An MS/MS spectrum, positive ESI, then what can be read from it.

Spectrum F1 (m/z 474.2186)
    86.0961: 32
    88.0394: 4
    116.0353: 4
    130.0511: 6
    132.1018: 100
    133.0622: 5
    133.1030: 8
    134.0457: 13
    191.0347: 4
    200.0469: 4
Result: Fragments with one fitting formula: 132.1018 C6H14NO2+, 86.0961 C5H12N+. Formula: undetermined. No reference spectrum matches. Elutes at 0.4 min.

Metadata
Source given for the study: food metagenome
Mass spectrometer: maXis
Preparation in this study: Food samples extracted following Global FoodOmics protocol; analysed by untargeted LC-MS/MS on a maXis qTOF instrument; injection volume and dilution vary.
Material: napa cabbage
Method: dilution 1x
Project: GFOP - subsets - Qemistree
